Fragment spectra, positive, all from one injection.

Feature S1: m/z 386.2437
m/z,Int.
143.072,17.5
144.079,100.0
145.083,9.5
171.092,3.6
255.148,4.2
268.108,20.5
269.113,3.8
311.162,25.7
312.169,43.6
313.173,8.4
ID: Candidate ion formulas, none certain: C22H32N3O3+, score 0.25. Retention 486 s.

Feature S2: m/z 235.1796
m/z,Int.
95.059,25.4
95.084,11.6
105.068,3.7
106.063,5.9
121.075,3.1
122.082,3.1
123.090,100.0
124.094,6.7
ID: Likely formula C14H22N2O ([M+H]+, ion C14H23N2O+). (p = 0.78). Retention 493 s.
Possible structures for C14H22N2O [M+H]+ (probability): 2-(4,5,6,7-tetrahydrobenzimidazol-1-yl)cycloheptan-1-ol, OC1CCCCCC1n1cnc2c1CCCC2, p=0.08; CC1CCC(O)C(n2cnc3c2CCCC3)C1, p=0.04; none of these, p=0.88
Peaks: m/z 123.090 C7H11N2+; m/z 106.063 C7H8N+; m/z 95.084 C7H11+; m/z 95.059 C5H7N2+

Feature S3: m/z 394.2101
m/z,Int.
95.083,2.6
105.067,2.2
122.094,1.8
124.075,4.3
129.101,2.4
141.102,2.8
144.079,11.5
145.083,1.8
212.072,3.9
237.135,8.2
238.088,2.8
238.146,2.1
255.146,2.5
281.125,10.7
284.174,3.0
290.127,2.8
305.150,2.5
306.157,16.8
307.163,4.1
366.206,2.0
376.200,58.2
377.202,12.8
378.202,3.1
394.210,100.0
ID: Mass differences fit H2O to 376.200. Candidate ion formulas, none certain: C21H27F3N3O+, score 0.86. Top candidate: [M+H]+ of C21H26F3N3O. If C21H27F3N3O+: main product ions: 376.200 C21H25F3N3+, 305.150 C19H20F3+, 284.174 C17H22N3O+, 281.125 C15H16F3N2+, 255.146 C16H19N2O+, 141.102 C7H13N2O+, 129.101 C6H13N2O+, 124.075 C7H10NO+. Retention 497 s.

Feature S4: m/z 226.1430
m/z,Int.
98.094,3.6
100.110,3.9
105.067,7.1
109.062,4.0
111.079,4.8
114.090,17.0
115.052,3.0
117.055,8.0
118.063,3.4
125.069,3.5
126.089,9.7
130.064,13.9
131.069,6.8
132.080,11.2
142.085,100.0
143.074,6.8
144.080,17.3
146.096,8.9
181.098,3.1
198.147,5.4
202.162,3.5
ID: Likely formula C12H19NO3 ([M+H]+, ion C12H20NO3+). (p = 0.81). Retention 536 s.
Peaks: m/z 198.147 C11H20NO2+ (loss of CO); m/z 146.096 C10H12N+ (loss of C2H8O3); m/z 144.080 C10H10N+ (loss of C2H10O3); m/z 142.085 C7H12NO2+ (loss of C5H8O); m/z 132.080 C9H10N+ (loss of C3H10O3); m/z 130.064 C9H8N+ (loss of C3H12O3); m/z 126.089 C7H12NO+; m/z 117.055 C5H9O3+; m/z 114.090 C6H12NO+; m/z 111.079 C7H11O+; m/z 105.067 C8H9+

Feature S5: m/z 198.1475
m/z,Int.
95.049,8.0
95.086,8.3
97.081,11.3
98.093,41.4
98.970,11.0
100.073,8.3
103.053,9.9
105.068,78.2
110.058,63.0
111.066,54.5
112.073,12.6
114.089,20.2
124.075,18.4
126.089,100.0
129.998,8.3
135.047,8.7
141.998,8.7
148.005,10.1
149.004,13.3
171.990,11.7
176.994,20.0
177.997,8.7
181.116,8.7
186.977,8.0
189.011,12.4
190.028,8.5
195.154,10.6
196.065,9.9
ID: Ion formula probably C11H20NO2+. (p = 0.82). Retention 559 s.
Peaks: m/z 126.089 C7H12NO+ (loss of C4H8O); m/z 124.075 C7H10NO+ (loss of C4H10O); m/z 114.089 C6H12NO+ (loss of C5H8O); m/z 110.058 C6H8NO+ (loss of C5H12O); m/z 105.068 C8H9+ (loss of C3H11NO2); m/z 103.053 C8H7+ (loss of C3H13NO2); m/z 100.073 C5H10NO+ (loss of C6H10O); m/z 95.086 C7H11+; m/z 95.049 C6H7O+

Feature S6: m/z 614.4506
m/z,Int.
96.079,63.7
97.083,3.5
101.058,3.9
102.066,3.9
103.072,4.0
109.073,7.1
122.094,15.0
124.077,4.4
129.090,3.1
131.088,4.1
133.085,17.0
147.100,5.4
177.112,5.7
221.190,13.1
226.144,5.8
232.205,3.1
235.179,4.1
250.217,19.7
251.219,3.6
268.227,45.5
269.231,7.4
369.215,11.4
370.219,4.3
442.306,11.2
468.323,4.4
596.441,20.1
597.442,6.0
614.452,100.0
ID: Mass differences fit H2O to 596.441. Candidate ion formulas, none certain: C36H60N3O5+, score 0.33. Retention 565 s.

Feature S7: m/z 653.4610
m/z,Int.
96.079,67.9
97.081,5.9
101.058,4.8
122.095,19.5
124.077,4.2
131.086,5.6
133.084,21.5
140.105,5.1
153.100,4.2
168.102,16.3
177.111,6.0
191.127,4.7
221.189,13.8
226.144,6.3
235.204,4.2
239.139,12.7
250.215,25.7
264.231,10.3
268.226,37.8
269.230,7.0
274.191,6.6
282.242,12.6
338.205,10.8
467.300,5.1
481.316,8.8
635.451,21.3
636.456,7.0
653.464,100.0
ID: Mass differences fit H2O to 635.451. Candidate ion formulas, none certain: C36H66N2O6P+, score 0.19. Retention 566 s.

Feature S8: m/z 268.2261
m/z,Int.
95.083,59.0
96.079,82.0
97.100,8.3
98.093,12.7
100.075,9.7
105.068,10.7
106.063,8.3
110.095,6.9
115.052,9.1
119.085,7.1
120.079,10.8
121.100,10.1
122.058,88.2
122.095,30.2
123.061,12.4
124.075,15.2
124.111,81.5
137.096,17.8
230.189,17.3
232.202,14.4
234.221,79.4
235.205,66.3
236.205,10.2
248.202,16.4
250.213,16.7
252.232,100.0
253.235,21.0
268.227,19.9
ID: The ion is C16H30NO2+. (p = 0.98). Retention 572 s.
Peaks: m/z 268.227 C16H30NO2+ precursor; m/z 250.213 C16H28NO+ (loss of H2O); m/z 232.202 C16H26N+ (loss of 2 H2O); m/z 137.096 C9H13O+; m/z 124.111 C8H14N+; m/z 124.075 C7H10NO+; m/z 122.095 C8H12N+; m/z 122.058 C7H8NO+; m/z 121.100 C9H13+; m/z 120.079 C8H10N+; m/z 119.085 C9H11+; m/z 115.052 C9H7+; m/z 110.095 C7H12N+; m/z 106.063 C7H8N+; m/z 105.068 C8H9+; m/z 100.075 C5H10NO+; m/z 97.100 C7H13+; m/z 96.079 C6H10N+; m/z 95.083 C7H11+

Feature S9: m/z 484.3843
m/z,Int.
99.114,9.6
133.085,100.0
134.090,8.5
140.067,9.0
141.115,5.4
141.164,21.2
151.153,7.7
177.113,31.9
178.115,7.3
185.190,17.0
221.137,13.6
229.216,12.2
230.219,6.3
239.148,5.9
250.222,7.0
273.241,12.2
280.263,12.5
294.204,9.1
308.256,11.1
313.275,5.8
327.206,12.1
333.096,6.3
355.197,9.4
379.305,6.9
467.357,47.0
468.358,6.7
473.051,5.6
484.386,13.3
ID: Ion formula probably C24H54NO8+. This scan alone may not settle the call. (p = 0.72). Retention 616 s.
Peaks: m/z 467.357 C24H51O8+ (loss of NH3); m/z 239.148 C10H23O6+; m/z 229.216 C14H29O2+; m/z 221.137 C10H21O5+; m/z 185.190 C12H25O+; m/z 141.164 C10H21+; m/z 133.085 C6H13O3+; m/z 99.114 C7H15+

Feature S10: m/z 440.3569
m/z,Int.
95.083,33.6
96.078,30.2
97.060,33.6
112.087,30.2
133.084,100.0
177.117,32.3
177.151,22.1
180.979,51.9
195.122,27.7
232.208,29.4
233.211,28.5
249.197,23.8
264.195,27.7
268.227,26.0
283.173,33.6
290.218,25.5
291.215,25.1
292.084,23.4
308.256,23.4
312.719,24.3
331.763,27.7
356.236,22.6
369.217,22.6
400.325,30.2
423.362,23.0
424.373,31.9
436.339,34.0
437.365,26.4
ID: Ion formula probably C22H50NO7+. This scan alone may not settle the call. Retention 618 s.

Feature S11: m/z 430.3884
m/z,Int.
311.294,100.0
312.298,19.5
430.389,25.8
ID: Tentatively bis(2-hydroxyethyl)-methyl-(2-octadecanoyloxyethyl)azanium, CCCCCCCCCCCCCCCCCC(=O)OCC[N+](C)(CCO)CCO or a related isomer (C25H52NO4, [M]+). (p = 0.62). Retention 744 s.
Possible structures (probability): bis(2-hydroxyethyl)-methyl-(2-octadecanoyloxyethyl)azanium, CCCCCCCCCCCCCCCCCC(=O)OCC[N+](C)(CCO)CCO as [M]+, p=0.62; 2-(2-prop-2-enoxyethoxy)ethyl octadecanoate, C=CCOCCOCCOC(=O)CCCCCCCCCCCCCCCCC as [M+NH4]+, p=0.04; 2-[2-[2-(methylamino)ethoxy]ethoxy]ethyl octadecanoate, CCCCCCCCCCCCCCCCCC(=O)OCCOCCOCCNC as [M+H]+, p=0.03; none of these, p=0.31
Peaks: m/z 430.389 C25H52NO4+ precursor; m/z 311.294 C20H39O2+

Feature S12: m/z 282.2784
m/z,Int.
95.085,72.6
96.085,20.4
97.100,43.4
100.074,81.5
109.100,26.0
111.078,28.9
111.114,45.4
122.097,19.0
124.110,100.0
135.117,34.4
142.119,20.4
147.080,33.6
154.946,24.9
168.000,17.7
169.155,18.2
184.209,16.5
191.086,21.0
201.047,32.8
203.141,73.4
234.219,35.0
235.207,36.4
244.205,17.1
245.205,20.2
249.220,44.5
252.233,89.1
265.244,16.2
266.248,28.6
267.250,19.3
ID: Ion formula probably C18H36NO+. Retention 749 s.

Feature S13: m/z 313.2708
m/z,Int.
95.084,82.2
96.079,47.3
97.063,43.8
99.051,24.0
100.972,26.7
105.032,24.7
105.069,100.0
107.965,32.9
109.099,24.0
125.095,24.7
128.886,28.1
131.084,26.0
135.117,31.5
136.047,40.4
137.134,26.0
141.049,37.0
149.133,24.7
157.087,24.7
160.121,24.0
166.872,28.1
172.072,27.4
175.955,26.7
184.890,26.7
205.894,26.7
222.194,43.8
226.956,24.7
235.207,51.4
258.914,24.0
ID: The ion is C19H37O3+. This scan alone may not settle the call. Retention 762 s.

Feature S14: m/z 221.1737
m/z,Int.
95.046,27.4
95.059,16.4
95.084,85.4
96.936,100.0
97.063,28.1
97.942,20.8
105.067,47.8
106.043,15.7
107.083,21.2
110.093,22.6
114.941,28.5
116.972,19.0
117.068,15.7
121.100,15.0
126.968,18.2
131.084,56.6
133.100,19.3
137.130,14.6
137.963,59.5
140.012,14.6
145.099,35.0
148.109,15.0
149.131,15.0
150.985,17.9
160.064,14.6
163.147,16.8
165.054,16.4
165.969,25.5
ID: No annotation. Retention 772 s.

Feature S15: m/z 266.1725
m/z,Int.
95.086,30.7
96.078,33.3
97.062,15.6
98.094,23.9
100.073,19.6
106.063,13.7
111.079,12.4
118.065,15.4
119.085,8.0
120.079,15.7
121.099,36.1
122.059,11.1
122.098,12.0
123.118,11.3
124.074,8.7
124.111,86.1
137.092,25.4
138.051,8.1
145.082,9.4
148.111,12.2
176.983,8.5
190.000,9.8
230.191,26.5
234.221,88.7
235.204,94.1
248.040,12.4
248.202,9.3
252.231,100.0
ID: Small ions: 148.111 C10H14N+, 98.094 C6H12N+, 95.086 C7H11+. Retention 775 s.

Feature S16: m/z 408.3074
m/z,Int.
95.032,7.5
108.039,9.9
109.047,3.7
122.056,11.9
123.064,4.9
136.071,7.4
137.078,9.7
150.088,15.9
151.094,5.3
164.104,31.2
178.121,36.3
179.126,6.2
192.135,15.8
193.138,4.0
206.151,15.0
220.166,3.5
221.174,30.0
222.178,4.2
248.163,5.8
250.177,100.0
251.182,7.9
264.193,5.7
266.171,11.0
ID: Candidate ion formulas, none certain: C24H42NO4+, score 0.83. Top candidate: [M+H]+ of C24H41NO4. If C24H42NO4+: fragments: 266.171 C15H24NO3+, 264.193 C16H26NO2+, 250.177 C15H24NO2+, 248.163 C15H22NO2+, 221.174 C11H25O4+, 206.151 C13H20NO+, 192.135 C12H18NO+, 178.121 C11H16NO+, 164.104 C10H14NO+, 151.094 C6H15O4+, 137.078 C5H13O4+, 123.064 C4H11O4+, 95.032 C2H7O4+. Retention 781 s.

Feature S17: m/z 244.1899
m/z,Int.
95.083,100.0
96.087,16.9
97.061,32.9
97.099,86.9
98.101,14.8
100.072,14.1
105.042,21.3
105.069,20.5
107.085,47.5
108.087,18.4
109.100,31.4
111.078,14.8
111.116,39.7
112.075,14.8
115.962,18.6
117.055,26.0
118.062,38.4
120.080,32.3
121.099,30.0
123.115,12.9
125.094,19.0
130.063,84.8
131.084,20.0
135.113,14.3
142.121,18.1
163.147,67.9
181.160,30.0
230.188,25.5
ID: Likely formula C13H25NO3 ([M+H]+, ion C13H26NO3+). (p = 0.78). Retention 784 s.
Possible structures for C13H25NO3 [M+H]+ (probability): 13-amino-13-oxotridecanoic acid, NC(=O)CCCCCCCCCCCC(=O)O (in silico), p=0.07; 12-formamidododecanoic acid, O=CNCCCCCCCCCCCC(=O)O, p=0.03; none of these, p=0.90
Peaks: m/z 163.147 C12H19+ (loss of CH7NO3); m/z 142.121 C8H16NO+; m/z 131.084 C10H11+; m/z 125.094 C8H13O+; m/z 123.115 C9H15+; m/z 121.099 C9H13+; m/z 120.080 C8H10N+; m/z 118.062 C8H8N+; m/z 117.055 C5H9O3+; m/z 112.075 C6H10NO+; m/z 111.116 C8H15+; m/z 111.078 C7H11O+; m/z 109.100 C8H13+; m/z 107.085 C8H11+; m/z 105.069 C8H9+; m/z 97.099 C7H13+; m/z 95.083 C7H11+

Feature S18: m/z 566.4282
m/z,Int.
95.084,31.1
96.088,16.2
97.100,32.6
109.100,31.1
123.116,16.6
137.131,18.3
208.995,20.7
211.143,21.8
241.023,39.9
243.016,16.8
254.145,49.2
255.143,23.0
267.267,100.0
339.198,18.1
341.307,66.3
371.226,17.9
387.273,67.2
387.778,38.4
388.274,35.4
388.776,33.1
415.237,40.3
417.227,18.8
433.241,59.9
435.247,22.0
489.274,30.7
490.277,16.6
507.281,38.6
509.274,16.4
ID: Small ions: 123.116 C9H15+, 97.100 C7H13+. Retention 819 s.

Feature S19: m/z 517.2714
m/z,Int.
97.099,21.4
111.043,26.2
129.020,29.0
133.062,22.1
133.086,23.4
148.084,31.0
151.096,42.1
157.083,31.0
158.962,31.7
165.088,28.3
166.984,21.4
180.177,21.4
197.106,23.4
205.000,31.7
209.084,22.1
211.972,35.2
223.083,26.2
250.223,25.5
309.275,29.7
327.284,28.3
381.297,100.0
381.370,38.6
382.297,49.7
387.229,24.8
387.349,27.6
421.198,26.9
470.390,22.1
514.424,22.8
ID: Small ions: 97.099 C7H13+. Retention 819 s.

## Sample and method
Organism or sample type: Xenorhabdus
MS platform: impact
Preparation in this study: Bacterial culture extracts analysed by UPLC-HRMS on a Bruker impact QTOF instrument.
Dataset: Xenorhabdus Photorhabdus GoetheUni
Tags: Xenorhabdus, Photorhabus
MassIVE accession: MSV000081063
